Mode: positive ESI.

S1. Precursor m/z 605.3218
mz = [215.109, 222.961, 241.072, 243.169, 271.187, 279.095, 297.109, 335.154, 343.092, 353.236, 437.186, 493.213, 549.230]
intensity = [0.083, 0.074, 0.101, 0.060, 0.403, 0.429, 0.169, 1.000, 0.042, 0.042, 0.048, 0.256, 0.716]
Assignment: The ion is C33H51O6P2+. This scan alone may not settle the call. Retention 78.0 min.

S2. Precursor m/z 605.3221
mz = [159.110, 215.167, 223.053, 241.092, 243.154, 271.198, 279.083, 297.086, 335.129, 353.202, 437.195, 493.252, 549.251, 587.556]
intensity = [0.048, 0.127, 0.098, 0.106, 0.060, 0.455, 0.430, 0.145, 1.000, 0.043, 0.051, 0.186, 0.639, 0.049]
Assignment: The ion is C33H51O6P2+. This scan alone may not settle the call. Retention 79.1 min.

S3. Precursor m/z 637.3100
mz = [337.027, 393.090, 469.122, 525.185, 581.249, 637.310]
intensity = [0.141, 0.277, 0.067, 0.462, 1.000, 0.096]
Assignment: Precursor loses C4H8 to 581.249. Ranked ion formulas (unconfirmed): C29H49O15+ (100% of fragment height). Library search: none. Retention 78.6 min.

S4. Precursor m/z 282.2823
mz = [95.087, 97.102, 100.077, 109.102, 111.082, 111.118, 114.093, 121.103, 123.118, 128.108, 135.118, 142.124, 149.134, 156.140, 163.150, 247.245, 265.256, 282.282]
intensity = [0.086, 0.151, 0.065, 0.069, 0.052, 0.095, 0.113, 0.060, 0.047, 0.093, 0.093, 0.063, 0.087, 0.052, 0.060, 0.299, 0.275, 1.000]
annotation = ["C7H11+ (C11H25NO lost)", "C7H13+ (C11H23NO lost)", "C5H10NO+ (C13H26 lost)", "C8H13+ (C10H23NO lost)", "C7H11O+ (C11H25N lost)", "C8H15+ (C10H21NO lost)", "C6H12NO+ (C12H24 lost)", "C9H13+ (C9H23NO lost)", "C9H15+ (C9H21NO lost)", "C7H14NO+ (C11H22 lost)", "C10H15+ (C8H21NO lost)", "C8H16NO+ (C10H20 lost)", "C11H17+ (C7H19NO lost)", "C9H18NO+ (C9H18 lost)", "", "C18H31+ (H2O + NH3 lost)", "C18H33O+ (NH3 lost)", "precursor"]
Assignment: Tentatively the lipid FA 18:1 amide (C18H35NO, [M+H]+). Retention 78.4 min.

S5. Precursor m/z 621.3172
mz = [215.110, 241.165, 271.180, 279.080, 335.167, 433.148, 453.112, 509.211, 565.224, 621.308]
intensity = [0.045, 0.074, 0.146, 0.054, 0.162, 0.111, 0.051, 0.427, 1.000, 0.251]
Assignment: The ion is C33H51O7P2+. This scan alone may not settle the call. Much of the strong signal is not assigned to this ion. Retention 78.4 min.

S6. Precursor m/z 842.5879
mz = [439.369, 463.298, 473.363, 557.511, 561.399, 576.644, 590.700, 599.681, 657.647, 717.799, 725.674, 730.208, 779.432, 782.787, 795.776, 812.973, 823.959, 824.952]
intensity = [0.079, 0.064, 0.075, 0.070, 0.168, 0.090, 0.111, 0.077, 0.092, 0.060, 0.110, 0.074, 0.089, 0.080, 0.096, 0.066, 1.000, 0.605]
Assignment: Best ion formula, uncertain: C50H76N5O6+. This ion alone may not settle the call. Retention 78.6 min.

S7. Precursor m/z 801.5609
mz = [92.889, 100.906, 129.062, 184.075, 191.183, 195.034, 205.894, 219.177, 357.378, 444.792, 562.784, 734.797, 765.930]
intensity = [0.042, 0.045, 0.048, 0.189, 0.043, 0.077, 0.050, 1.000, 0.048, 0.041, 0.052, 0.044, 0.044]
annotation = ["", "", "", "", "C14H23+", "", "", "C15H23O+", "C23H49O2+", "", "", "", ""]
Assignment: Tentatively Irganox 3114, CC(C)(C)c1cc(Cn2c(=O)n(Cc3cc(C(C)(C)C)c(O)c(C(C)(C)C)c3)c(=O)n(Cc3cc(C(C)(C)C)c(O)c(C(C)(C)C)c3)c2=O)cc(C(C)(C)C)c1O (C48H69N3O6, [M+NH4]+). Retention 79.4 min.
Structure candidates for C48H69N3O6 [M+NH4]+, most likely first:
0.68 Irganox 3114, CC(C)(C)c1cc(Cn2c(=O)n(Cc3cc(C(C)(C)C)c(O)c(C(C)(C)C)c3)c(=O)n(Cc3cc(C(C)(C)C)c(O)c(C(C)(C)C)c3)c2=O)cc(C(C)(C)C)c1O
0.32 not listed

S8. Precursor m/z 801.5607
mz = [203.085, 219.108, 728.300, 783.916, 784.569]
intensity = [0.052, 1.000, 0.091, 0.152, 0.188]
annotation = ["C11H11N2O2+", "", "", "", ""]
Assignment: Tentatively Irganox 3114, CC(C)(C)c1cc(Cn2c(=O)n(Cc3cc(C(C)(C)C)c(O)c(C(C)(C)C)c3)c(=O)n(Cc3cc(C(C)(C)C)c(O)c(C(C)(C)C)c3)c2=O)cc(C(C)(C)C)c1O or a related isomer (C48H69N3O6, [M+NH4]+). This scan alone may not settle the call. Retention 78.3 min.
Structure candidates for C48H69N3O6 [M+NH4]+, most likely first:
0.33 Irganox 3114, CC(C)(C)c1cc(Cn2c(=O)n(Cc3cc(C(C)(C)C)c(O)c(C(C)(C)C)c3)c(=O)n(Cc3cc(C(C)(C)C)c(O)c(C(C)(C)C)c3)c2=O)cc(C(C)(C)C)c1O
0.67 not listed

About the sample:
Source: Mus musculus
Acquired on: LTQ Orbitrap Velos
Preparation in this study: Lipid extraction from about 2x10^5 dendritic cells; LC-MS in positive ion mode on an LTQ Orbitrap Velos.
This injection: treatment: West Nile virus wild type (WNV-NY); material: dendritic cells; method: lipidomics, positive mode, LTQ Orbitrap Velos; time: 4 h
Title: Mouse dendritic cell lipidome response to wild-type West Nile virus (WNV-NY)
